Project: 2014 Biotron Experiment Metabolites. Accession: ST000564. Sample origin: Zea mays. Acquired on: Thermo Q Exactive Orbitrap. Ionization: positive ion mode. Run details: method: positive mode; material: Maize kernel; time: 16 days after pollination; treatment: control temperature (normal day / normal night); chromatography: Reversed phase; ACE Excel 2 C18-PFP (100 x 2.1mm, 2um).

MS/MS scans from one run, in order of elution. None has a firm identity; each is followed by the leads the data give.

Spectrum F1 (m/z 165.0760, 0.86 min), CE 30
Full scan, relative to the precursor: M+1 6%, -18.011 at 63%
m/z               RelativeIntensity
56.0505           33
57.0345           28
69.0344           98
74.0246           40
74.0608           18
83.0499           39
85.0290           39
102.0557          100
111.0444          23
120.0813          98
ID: Low-mass fragments fit 102.0557 C4H8NO2+, 74.0608 C3H8NO+, 57.0345 C3H5O+, 56.0505 C3H6N+.

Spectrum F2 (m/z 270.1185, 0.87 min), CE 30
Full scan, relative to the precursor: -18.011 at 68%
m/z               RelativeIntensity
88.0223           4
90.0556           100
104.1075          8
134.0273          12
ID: Low-mass fragments fit 104.1075 C5H14NO+, 90.0556 C3H8NO2+.

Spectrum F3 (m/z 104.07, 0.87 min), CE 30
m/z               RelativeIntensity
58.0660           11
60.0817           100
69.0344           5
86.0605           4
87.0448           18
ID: Low-mass fragments fit 87.0448 C4H7O2+, 60.0817 C3H10N+, 58.0660 C3H8N+. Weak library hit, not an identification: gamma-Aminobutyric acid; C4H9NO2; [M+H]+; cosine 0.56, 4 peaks. The spectrum may be mixed.

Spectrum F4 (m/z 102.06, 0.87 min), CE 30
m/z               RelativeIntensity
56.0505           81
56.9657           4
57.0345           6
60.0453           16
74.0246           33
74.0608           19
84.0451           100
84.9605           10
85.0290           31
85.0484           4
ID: No annotation.

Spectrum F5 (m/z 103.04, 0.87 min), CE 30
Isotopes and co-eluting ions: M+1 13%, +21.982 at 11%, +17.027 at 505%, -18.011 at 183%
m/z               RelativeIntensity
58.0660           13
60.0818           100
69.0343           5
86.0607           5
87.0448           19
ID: Low-mass fragments fit 87.0448 C4H7O2+.

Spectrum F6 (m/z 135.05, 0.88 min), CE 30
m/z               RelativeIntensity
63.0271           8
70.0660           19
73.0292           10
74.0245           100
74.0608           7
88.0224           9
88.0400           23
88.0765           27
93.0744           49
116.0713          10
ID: Low-mass fragments fit 73.0292 C3H5O2+. The spectrum may be mixed.

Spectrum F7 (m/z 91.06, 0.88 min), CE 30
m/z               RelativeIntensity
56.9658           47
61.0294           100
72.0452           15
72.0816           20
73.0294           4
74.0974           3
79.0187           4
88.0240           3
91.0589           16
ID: No confident match or formula.

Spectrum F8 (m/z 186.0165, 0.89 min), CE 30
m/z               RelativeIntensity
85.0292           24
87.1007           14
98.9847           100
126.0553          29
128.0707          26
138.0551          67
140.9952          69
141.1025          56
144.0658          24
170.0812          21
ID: No annotation.

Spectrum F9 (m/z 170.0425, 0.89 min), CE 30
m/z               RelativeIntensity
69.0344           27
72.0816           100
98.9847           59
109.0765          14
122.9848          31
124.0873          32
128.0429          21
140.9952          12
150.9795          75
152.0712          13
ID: Low-mass fragments fit 69.0344 C4H5O+.

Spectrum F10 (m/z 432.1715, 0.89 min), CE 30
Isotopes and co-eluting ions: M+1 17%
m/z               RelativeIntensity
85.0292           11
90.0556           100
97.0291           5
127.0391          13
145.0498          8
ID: Low-mass fragments fit 97.0291 C5H5O2+, 90.0556 C3H8NO2+, 85.0292 C4H5O2+.

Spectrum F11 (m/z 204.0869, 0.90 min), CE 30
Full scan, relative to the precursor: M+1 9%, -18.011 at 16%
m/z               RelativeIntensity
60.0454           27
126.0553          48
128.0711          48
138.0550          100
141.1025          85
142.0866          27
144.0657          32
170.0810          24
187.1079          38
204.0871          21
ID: Low-mass fragments fit 144.0657 C6H10NO3+, 60.0454 C2H6NO+.

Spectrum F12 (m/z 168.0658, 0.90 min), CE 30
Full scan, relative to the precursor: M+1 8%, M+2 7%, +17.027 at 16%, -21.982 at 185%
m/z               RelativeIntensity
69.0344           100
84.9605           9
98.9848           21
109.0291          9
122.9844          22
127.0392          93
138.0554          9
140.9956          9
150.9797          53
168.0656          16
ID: Low-mass fragments fit 109.0291 C6H5O2+, 69.0344 C4H5O+.

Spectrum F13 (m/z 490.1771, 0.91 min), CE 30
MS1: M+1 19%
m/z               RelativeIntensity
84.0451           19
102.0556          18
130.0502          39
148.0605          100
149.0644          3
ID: Reads as magnesium adduct ion (MgC17H30N4O11+).

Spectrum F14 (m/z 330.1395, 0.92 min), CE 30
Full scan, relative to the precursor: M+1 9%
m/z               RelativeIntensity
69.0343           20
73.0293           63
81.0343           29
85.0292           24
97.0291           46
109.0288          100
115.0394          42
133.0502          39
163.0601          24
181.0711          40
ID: Low-mass fragments fit 115.0394 C5H7O3+, 97.0291 C5H5O2+, 85.0292 C4H5O2+, 81.0343 C5H5O+, 73.0293 C3H5O2+, 69.0343 C4H5O+.

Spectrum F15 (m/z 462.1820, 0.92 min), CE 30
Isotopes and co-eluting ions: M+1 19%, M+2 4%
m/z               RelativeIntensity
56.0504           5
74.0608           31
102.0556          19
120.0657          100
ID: Low-mass fragments fit 120.0657 C4H10NO3+, 102.0556 C4H8NO2+, 74.0608 C3H8NO+.
